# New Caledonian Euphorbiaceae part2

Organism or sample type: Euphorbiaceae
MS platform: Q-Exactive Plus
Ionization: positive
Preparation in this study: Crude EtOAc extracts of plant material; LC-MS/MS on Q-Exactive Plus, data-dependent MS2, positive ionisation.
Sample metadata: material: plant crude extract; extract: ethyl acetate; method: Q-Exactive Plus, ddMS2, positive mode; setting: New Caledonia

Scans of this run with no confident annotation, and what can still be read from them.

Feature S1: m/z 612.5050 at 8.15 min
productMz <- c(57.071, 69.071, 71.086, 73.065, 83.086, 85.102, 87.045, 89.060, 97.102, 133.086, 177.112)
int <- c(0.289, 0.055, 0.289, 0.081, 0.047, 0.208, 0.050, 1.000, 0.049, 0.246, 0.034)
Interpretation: Small ions: 133.086 C6H13O3+, 89.060 C4H9O2+, 87.045 C4H7O2+, 85.102 C6H13+, 73.065 C4H9O+, 71.086 C5H11+. Often a marker: 133.086 (polyethylene glycol unit), 89.060 (polyethylene glycol unit); isomers are possible.

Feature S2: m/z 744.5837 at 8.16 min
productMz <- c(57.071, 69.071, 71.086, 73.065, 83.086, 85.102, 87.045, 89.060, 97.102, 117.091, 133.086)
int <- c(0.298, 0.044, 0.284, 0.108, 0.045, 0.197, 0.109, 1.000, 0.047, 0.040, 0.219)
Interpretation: Small ions: 133.086 C6H13O3+, 89.060 C4H9O2+, 87.045 C4H7O2+, 85.102 C6H13+, 73.065 C4H9O+, 71.086 C5H11+. Often a marker: 133.086 (polyethylene glycol unit), 89.060 (polyethylene glycol unit); isomers are possible.

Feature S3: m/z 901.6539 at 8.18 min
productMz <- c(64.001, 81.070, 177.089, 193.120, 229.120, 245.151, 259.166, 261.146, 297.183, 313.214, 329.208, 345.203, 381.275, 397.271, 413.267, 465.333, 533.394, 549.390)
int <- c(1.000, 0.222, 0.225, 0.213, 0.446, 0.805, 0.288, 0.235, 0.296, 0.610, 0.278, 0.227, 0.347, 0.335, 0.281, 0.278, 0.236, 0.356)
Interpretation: Small ions: 81.070 C6H9+.

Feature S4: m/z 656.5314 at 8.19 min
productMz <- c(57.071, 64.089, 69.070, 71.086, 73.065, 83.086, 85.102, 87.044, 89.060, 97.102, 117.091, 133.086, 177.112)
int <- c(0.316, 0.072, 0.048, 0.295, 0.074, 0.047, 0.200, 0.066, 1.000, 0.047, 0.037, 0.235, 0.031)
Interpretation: Small ions: 133.086 C6H13O3+, 89.060 C4H9O2+, 87.044 C4H7O2+, 85.102 C6H13+, 73.065 C4H9O+, 71.086 C5H11+. Often a marker: 133.086 (polyethylene glycol unit), 89.060 (polyethylene glycol unit); isomers are possible.

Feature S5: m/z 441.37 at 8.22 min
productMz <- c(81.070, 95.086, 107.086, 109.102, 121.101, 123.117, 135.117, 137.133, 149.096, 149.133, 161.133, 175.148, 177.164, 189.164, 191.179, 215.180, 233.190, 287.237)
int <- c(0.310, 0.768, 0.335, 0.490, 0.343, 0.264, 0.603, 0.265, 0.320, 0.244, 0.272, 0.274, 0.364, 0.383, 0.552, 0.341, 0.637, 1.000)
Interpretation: Small ions: 161.133 C12H17+, 149.133 C11H17+, 149.096 C10H13O+, 137.133 C10H17+, 135.117 C10H15+, 123.117 C9H15+, 109.102 C8H13+, 107.086 C8H11+, 95.086 C7H11+, 81.070 C6H9+.

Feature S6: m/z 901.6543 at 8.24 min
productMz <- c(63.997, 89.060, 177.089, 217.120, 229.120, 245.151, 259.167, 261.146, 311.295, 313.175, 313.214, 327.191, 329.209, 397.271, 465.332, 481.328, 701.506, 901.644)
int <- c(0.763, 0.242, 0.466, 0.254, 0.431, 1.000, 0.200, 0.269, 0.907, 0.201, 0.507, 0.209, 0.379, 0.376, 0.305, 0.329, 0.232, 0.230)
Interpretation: Small ions: 89.060 C4H9O2+. Often a marker: 89.060 (polyethylene glycol unit); isomers are possible.

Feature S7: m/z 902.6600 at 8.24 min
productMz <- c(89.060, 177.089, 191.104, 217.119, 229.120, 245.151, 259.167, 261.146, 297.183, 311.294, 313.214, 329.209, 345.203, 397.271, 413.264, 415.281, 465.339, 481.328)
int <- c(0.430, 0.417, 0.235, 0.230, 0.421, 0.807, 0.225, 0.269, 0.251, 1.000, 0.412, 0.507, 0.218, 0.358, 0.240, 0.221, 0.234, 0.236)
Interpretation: Small ions: 89.060 C4H9O2+. Often a marker: 89.060 (polyethylene glycol unit); isomers are possible.

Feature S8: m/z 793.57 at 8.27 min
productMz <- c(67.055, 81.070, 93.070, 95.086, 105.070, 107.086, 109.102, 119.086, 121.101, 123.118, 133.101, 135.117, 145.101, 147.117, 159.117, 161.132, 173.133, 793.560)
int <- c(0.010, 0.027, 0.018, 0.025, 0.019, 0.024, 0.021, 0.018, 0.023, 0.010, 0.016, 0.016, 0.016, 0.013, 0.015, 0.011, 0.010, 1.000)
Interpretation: Small ions: 173.133 C13H17+, 159.117 C12H15+, 147.117 C11H15+, 145.101 C11H13+, 135.117 C10H15+, 133.101 C10H13+, 123.118 C9H15+, 119.086 C9H11+, 109.102 C8H13+, 107.086 C8H11+, 105.070 C8H9+, 95.086 C7H11+, 93.070 C7H9+, 81.070 C6H9+, 67.055 C5H7+.

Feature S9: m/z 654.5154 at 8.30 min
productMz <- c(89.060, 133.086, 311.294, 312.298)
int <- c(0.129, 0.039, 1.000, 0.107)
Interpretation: Small ions: 89.060 C4H9O2+.

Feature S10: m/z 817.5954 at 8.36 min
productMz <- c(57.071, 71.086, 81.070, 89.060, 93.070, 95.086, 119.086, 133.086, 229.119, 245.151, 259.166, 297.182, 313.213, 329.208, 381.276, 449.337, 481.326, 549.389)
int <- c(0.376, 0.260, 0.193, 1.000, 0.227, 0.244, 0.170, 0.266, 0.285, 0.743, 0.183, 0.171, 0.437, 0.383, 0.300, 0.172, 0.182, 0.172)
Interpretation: Small ions: 133.086 C6H13O3+, 119.086 C9H11+, 95.086 C7H11+, 93.070 C7H9+, 89.060 C4H9O2+, 81.070 C6H9+, 71.086 C5H11+. Often a marker: 133.086 (polyethylene glycol unit), 89.060 (polyethylene glycol unit); isomers are possible.

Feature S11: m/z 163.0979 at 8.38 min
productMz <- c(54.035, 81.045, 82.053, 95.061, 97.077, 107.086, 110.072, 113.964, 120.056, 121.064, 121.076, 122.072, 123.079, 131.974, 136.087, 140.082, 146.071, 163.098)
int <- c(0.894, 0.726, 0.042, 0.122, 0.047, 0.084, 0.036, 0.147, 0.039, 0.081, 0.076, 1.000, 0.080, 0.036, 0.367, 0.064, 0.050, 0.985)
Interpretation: Small ions: 136.087 C7H10N3+, 122.072 C6H8N3+, 121.076 C7H9N2+, 107.086 C8H11+, 95.061 C5H7N2+, 81.045 C4H5N2+.

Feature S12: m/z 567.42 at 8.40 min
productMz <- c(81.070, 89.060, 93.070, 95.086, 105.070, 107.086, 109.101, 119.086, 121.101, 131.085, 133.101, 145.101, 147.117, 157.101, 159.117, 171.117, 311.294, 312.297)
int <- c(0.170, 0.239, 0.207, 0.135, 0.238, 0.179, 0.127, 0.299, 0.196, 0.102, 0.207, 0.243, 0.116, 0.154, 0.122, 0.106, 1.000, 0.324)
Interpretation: Small ions: 171.117 C13H15+, 159.117 C12H15+, 157.101 C12H13+, 147.117 C11H15+, 145.101 C11H13+, 133.101 C10H13+, 131.085 C10H11+, 119.086 C9H11+, 109.101 C8H13+, 107.086 C8H11+, 105.070 C8H9+, 95.086 C7H11+, 93.070 C7H9+, 89.060 C4H9O2+, 81.070 C6H9+. Often a marker: 89.060 (polyethylene glycol unit); isomers are possible.

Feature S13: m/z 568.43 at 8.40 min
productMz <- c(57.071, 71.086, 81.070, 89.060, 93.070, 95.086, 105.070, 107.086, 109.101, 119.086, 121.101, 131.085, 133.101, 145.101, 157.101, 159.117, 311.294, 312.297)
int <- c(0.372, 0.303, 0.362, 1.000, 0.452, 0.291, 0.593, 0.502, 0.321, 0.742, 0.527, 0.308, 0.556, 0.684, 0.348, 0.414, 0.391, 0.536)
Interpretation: Small ions: 159.117 C12H15+, 145.101 C11H13+, 133.101 C10H13+, 131.085 C10H11+, 119.086 C9H11+, 109.101 C8H13+, 107.086 C8H11+, 105.070 C8H9+, 95.086 C7H11+, 93.070 C7H9+, 89.060 C4H9O2+, 81.070 C6H9+, 71.086 C5H11+. Often a marker: 89.060 (polyethylene glycol unit); isomers are possible.

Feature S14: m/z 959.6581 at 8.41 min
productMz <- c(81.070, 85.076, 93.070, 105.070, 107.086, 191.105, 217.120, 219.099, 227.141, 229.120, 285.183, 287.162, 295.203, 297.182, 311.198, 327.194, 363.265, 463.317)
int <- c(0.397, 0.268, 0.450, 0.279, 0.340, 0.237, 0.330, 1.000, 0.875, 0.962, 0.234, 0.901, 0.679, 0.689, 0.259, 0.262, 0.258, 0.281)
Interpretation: Small ions: 107.086 C8H11+, 105.070 C8H9+, 93.070 C7H9+, 85.076 C4H9N2+, 81.070 C6H9+.

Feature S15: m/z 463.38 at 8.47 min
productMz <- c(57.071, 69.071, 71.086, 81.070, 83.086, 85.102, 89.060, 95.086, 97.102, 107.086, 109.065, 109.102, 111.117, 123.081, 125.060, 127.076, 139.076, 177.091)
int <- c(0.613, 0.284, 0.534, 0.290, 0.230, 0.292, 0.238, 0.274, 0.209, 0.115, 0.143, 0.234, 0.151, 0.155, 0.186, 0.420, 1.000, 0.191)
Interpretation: Small ions: 127.076 C7H11O2+, 125.060 C7H9O2+, 123.081 C8H11O+, 111.117 C8H15+, 109.102 C8H13+, 109.065 C7H9O+, 107.086 C8H11+, 97.102 C7H13+, 95.086 C7H11+, 89.060 C4H9O2+, 85.102 C6H13+, 83.086 C6H11+, 81.070 C6H9+. Often a marker: 89.060 (polyethylene glycol unit); isomers are possible.

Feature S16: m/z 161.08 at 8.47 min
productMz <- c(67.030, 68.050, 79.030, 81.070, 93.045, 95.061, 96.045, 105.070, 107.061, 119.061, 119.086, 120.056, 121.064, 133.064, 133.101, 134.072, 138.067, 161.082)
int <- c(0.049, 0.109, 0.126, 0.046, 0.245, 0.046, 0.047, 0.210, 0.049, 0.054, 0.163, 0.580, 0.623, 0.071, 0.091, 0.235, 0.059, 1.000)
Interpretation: Small ions: 107.061 C6H7N2+, 96.045 C5H6NO+, 95.061 C5H7N2+, 93.045 C5H5N2+, 81.070 C6H9+, 79.030 C4H3N2+, 67.030 C3H3N2+.

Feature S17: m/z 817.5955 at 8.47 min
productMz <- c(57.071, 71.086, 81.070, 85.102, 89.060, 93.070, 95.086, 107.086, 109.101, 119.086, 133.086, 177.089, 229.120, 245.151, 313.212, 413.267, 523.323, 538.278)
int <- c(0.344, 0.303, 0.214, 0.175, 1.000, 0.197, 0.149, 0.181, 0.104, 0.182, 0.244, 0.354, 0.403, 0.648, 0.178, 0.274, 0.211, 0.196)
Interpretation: Small ions: 133.086 C6H13O3+, 119.086 C9H11+, 109.101 C8H13+, 107.086 C8H11+, 93.070 C7H9+, 89.060 C4H9O2+, 85.102 C6H13+, 81.070 C6H9+. Often a marker: 133.086 (polyethylene glycol unit), 89.060 (polyethylene glycol unit); isomers are possible.

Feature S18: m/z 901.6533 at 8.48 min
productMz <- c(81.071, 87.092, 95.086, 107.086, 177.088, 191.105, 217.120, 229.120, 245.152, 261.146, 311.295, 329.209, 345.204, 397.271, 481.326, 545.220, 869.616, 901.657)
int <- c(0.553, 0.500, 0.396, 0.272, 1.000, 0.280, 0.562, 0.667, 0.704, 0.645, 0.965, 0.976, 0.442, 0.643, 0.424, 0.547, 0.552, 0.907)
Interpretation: Small ions: 107.086 C8H11+, 87.092 C4H11N2+, 81.071 C6H9+.

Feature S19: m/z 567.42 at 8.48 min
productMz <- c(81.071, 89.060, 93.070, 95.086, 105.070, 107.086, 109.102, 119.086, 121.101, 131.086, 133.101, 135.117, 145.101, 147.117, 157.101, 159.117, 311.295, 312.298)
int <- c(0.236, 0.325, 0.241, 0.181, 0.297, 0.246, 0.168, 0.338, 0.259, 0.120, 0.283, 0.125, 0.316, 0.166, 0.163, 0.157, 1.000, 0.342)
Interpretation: Small ions: 159.117 C12H15+, 157.101 C12H13+, 147.117 C11H15+, 145.101 C11H13+, 135.117 C10H15+, 133.101 C10H13+, 131.086 C10H11+, 119.086 C9H11+, 109.102 C8H13+, 107.086 C8H11+, 105.070 C8H9+, 95.086 C7H11+, 93.070 C7H9+, 89.060 C4H9O2+, 81.071 C6H9+. Often a marker: 89.060 (polyethylene glycol unit); isomers are possible.

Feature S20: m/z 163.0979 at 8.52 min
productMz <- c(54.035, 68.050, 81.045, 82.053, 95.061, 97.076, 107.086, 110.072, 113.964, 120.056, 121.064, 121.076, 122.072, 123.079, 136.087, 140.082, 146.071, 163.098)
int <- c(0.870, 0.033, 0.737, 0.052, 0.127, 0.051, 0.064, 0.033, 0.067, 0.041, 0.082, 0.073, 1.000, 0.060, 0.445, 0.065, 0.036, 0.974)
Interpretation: Small ions: 136.087 C7H10N3+, 122.072 C6H8N3+, 121.076 C7H9N2+, 107.086 C8H11+, 95.061 C5H7N2+, 81.045 C4H5N2+.

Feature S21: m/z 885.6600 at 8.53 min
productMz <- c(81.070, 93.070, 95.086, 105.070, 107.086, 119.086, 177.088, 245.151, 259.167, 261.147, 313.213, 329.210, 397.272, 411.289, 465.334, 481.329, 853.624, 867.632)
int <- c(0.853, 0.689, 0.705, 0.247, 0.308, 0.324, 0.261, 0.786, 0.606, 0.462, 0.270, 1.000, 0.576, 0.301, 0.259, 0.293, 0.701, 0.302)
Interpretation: Small ions: 119.086 C9H11+, 107.086 C8H11+, 105.070 C8H9+, 95.086 C7H11+, 93.070 C7H9+, 81.070 C6H9+.

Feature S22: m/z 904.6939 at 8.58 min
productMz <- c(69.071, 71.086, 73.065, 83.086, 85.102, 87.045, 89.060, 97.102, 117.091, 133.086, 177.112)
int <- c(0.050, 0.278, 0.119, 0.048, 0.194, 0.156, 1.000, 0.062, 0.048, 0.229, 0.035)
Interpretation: Small ions: 133.086 C6H13O3+, 97.102 C7H13+, 89.060 C4H9O2+, 87.045 C4H7O2+, 85.102 C6H13+. Often a marker: 133.086 (polyethylene glycol unit), 89.060 (polyethylene glycol unit); isomers are possible.

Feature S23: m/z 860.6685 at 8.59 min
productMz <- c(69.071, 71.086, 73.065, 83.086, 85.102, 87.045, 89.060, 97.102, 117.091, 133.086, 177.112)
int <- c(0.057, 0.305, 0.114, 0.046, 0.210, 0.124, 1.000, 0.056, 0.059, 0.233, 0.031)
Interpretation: Small ions: 133.086 C6H13O3+, 117.091 C6H13O2+, 97.102 C7H13+, 89.060 C4H9O2+, 87.045 C4H7O2+, 85.102 C6H13+, 73.065 C4H9O+, 71.086 C5H11+, 69.071 C5H9+. Often a marker: 133.086 (polyethylene glycol unit), 89.060 (polyethylene glycol unit); isomers are possible.

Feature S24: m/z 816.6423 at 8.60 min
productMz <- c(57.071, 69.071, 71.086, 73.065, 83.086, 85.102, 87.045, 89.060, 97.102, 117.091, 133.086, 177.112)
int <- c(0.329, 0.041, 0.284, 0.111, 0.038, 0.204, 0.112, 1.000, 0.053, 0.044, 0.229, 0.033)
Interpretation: Small ions: 133.086 C6H13O3+, 97.102 C7H13+, 89.060 C4H9O2+, 87.045 C4H7O2+, 85.102 C6H13+. Often a marker: 133.086 (polyethylene glycol unit), 89.060 (polyethylene glycol unit); isomers are possible.

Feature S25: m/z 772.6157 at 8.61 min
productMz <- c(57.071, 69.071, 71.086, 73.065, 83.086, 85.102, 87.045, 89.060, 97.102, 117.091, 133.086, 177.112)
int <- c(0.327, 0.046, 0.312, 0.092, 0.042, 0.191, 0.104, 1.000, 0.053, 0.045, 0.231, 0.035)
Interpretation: Small ions: 133.086 C6H13O3+, 97.102 C7H13+, 89.060 C4H9O2+, 87.045 C4H7O2+, 85.102 C6H13+. Often a marker: 133.086 (polyethylene glycol unit), 89.060 (polyethylene glycol unit); isomers are possible.
